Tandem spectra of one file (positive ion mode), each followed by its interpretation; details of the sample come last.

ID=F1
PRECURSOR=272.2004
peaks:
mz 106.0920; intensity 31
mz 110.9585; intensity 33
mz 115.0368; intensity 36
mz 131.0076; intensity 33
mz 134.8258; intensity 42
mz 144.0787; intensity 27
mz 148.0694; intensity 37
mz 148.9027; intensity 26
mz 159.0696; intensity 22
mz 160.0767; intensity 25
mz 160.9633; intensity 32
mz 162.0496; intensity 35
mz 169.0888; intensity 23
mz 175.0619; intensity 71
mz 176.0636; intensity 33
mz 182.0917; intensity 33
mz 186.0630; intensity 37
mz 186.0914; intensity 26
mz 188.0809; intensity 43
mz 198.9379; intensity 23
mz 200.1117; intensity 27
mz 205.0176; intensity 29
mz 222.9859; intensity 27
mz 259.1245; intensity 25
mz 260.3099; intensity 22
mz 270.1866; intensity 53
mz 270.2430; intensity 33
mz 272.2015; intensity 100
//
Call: Ion formula C18H26NO+; adduct and structure open. This scan alone may not settle the call. Some main peaks are unassigned, so the spectrum may be mixed. Observed at 483 s.

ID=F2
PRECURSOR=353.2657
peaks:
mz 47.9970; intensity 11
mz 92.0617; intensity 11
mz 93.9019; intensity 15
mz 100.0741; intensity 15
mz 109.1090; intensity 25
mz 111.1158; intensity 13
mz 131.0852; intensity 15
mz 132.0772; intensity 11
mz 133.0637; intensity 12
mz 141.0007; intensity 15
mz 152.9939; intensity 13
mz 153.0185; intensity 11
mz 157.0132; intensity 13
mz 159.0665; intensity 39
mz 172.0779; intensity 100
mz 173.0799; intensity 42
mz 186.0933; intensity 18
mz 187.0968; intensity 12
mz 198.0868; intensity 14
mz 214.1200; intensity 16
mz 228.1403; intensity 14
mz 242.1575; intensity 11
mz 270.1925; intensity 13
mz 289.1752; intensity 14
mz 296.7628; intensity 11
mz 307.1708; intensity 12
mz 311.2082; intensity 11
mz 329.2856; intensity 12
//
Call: Small ions: 131.0852 C10H11+, 111.1158 C8H15+. Formula: undetermined. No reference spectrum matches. Observed at 502 s.

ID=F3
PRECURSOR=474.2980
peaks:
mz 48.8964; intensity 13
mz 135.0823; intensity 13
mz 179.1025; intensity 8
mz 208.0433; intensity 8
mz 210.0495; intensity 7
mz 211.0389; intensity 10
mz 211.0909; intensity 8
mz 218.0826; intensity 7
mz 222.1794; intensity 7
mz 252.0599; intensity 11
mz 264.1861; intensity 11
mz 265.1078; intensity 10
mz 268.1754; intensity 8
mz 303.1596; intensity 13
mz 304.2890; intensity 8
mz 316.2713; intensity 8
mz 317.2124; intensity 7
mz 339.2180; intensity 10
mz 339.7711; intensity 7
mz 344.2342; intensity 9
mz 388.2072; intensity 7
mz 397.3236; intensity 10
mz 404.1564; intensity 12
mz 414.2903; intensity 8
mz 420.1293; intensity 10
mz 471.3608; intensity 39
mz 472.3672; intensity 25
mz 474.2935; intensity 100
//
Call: Tentative composition C29H41NNaO3+. This ion alone may not settle the call. Observed at 536 s.

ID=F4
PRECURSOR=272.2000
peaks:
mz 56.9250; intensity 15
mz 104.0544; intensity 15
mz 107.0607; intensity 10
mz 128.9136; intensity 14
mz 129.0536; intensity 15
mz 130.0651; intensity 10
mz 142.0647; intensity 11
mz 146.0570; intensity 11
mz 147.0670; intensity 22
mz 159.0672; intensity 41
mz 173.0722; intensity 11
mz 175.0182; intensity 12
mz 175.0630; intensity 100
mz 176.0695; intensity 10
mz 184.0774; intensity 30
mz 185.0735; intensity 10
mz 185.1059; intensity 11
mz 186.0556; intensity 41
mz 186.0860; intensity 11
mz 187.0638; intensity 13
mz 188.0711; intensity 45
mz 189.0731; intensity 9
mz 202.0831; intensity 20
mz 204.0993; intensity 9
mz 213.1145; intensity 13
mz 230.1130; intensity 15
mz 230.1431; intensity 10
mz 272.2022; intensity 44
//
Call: Small ions: 142.0647 C10H8N+, 130.0651 C9H8N+. Formula: undetermined. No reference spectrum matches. Observed at 571 s.

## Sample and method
Organism listed for the study: Homo sapiens
Acquired on: maXis
Preparation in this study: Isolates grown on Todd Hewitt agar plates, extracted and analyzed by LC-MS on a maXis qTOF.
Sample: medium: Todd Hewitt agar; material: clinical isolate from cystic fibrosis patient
Dataset: CF Strains Todd Hewitt Agar
